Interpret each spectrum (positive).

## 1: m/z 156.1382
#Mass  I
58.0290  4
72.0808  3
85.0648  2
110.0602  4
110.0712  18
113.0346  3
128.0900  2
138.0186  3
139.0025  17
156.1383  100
Ion formula probably C9H18NO+. Retention time: 6.8 min.

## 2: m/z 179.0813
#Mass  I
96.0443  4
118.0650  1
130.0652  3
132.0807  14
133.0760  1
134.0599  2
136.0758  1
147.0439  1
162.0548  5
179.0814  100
Composition C9H11N2O2+; not identified further. Retention time: 6.7 min.

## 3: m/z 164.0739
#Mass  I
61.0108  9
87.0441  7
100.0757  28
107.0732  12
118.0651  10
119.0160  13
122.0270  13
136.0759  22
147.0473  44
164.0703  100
Neutral losses: NH3 to 147.0473, C3H6 to 122.0270, C2H7N to 119.0160. By mass alone: 100.0757 C5H10NO+, 87.0441 C4H7O2+. Retention time: 6.8 min.

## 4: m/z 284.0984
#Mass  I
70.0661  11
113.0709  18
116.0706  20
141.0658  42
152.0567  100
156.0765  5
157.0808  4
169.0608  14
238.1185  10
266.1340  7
Ion C10H14N5O5+, likely [M+H]+ of C10H13N5O5; structure open. Retention time: 6.8 min.
Peak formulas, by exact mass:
m/z 169.0608 C7H9N2O3+
m/z 156.0765 C6H10N3O2+
m/z 152.0567 C5H6N5O+
m/z 141.0658 C6H9N2O2+
m/z 116.0706 C5H10NO2+
m/z 113.0709 C5H9N2O+
Chance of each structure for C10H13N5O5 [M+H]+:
0.19 Guanosine, Nc1nc2c(ncn2C2OC(CO)C(O)C2O)c(=O)[nH]1
0.03 Crotonoside, Nc1nc(O)nc2c1ncn2C1OC(CO)C(O)C1O
0.78 none of these

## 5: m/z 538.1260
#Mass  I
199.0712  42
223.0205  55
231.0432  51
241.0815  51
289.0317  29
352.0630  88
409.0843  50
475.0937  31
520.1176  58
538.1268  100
Neutral losses: C5H7NO3 to 409.0843. Retention time: 6.9 min.

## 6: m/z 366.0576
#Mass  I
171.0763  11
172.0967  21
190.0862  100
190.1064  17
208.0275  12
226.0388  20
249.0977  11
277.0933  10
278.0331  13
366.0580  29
By mass alone: 172.0967 C8H14NO3+. Retention time: 7.1 min.

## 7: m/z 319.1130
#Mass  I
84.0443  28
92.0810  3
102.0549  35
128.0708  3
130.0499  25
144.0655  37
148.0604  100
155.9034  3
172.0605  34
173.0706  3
Tentatively CC(=O)NC(CCC(=O)O)C(=O)NC(CCC(=O)O)C(=O)O or a related isomer (C12H18N2O8, [M+H]+). Likely class: Carboxylic acids and derivatives. Retention time: 6.8 min.
Peak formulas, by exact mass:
m/z 172.0605 C7H10NO4+
m/z 148.0604 C5H10NO4+
m/z 144.0655 C6H10NO3+
m/z 130.0499 C5H8NO3+
m/z 102.0549 C4H8NO2+
m/z 84.0443 C4H6NO+
Chance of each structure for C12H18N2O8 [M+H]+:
0.66 CC(=O)NC(CCC(=O)O)C(=O)NC(CCC(=O)O)C(=O)O
0.34 none of these

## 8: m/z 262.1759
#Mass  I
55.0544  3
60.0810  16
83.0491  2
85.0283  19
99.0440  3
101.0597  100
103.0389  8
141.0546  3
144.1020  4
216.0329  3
Candidate ion formulas, none certain: C11H24N3O4+ (score 0.80, explains 80%). Under C11H24N3O4+: peaks explained: 103.0389 C4H7O3+, 101.0597 C5H9O2+, 85.0283 C4H5O2+, 60.0810 C3H10N+. Retention time: 6.8 min.

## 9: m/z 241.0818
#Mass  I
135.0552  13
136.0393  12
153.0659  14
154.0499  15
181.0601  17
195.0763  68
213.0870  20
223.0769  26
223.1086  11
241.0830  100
Ion C10H13N2O5+, likely [M+H]+ of C10H12N2O5; structure open. Retention time: 7.0 min.
Peak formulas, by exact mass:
m/z 241.0830 precursor
m/z 213.0870 C9H13N2O4+
m/z 195.0763 C9H11N2O3+
m/z 181.0601 C8H9N2O3+
m/z 154.0499 C7H8NO3+
m/z 153.0659 C7H9N2O2+
m/z 136.0393 C7H6NO2+
m/z 135.0552 C7H7N2O+

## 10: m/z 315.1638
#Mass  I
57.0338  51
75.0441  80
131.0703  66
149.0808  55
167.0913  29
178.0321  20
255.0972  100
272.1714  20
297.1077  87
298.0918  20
By mass alone: 167.0913 C6H15O5+, 149.0808 C6H13O4+, 131.0703 C6H11O3+, 75.0441 C3H7O2+, 57.0338 C3H5O+. Retention time: 6.8 min.

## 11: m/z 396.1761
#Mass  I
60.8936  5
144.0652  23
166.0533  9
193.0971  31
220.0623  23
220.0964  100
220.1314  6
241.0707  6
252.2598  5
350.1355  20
Ion formula probably C18H26N3O7+. This ion alone may not settle the call. Retention time: 7.0 min.
Peak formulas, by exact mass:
m/z 350.1355 C16H20N3O6+
m/z 241.0707 C11H13O6+
m/z 220.0964 C12H14NO3+
m/z 193.0971 C10H13N2O2+
m/z 144.0652 C6H10NO3+

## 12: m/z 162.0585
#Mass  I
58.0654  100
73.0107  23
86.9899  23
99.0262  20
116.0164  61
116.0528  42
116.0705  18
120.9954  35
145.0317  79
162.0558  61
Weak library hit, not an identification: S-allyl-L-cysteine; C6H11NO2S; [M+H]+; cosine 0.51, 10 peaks. Candidate ion formulas, none certain: C6H12NO2S+ (score 0.87, explains 88%). The first would be C6H11NO2S as [M+H]+. Under C6H12NO2S+: peaks explained: 145.0317 C6H9O2S+, 116.0705 C5H10NO2+, 116.0528 C5H10NS+, 116.0164 C4H6NOS+, 99.0262 C5H7S+, 86.9899 C3H3OS+, 73.0107 C3H5S+, 58.0654 C3H8N+. Neutral losses: NH3 to 145.0317, CH2O2 to 116.0528, C2H6O to 116.0164. Retention time: 6.8 min.

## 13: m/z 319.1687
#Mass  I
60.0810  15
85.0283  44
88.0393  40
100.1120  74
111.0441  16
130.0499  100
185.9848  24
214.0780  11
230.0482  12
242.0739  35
Candidate ion formulas, none certain: C14H27N2O4S+ (score 0.19, explains 52%). By mass alone: 130.0499 C5H8NO3+, 111.0441 C6H7O2+, 100.1120 C6H14N+, 88.0393 C3H6NO2+, 85.0283 C4H5O2+, 60.0810 C3H10N+. Retention time: 7.1 min.

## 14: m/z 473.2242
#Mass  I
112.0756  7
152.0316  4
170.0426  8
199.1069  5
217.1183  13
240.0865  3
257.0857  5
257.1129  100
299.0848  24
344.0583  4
Ion formula probably C20H33N4O9+. The call may need more than this one scan. Retention time: 6.8 min.
Peak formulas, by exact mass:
m/z 257.1129 C11H17N2O5+
m/z 257.0857 C8H17O9+
m/z 217.1183 C9H17N2O4+
m/z 199.1069 C9H15N2O3+
m/z 112.0756 C6H10NO+
Chance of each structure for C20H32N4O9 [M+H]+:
0.06 CC(C)CC(N)C(=O)NC(CCC(=O)O)C(=O)NC(CC(=O)O)C(=O)N1CCCC1C(=O)O (in silico)
0.05 CCC(C)C(N)C(=O)NC(CCC(=O)O)C(=O)NC(CC(=O)O)C(=O)N1CCCC1C(=O)O (in silico)
0.89 none of these

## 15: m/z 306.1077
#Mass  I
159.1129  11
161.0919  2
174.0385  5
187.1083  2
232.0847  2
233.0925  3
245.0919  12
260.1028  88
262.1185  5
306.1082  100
Candidate ion formulas, none certain: C14H16N3O5+ (score 0.90, explains 81%); C10H22NNaO6P+ (score 0.10, explains 46%). The first would be C14H15N3O5 as [M+H]+. Under C14H16N3O5+: fragments: 262.1185 C13H16N3O3+, 260.1028 C13H14N3O3+, 245.0919 C13H13N2O3+. Neutral losses: CH2O2 to 260.1028. Retention time: 6.8 min.

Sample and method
Source: Homo sapiens
Treatment: smokers
Method: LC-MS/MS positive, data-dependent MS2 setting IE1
Material: urine
Data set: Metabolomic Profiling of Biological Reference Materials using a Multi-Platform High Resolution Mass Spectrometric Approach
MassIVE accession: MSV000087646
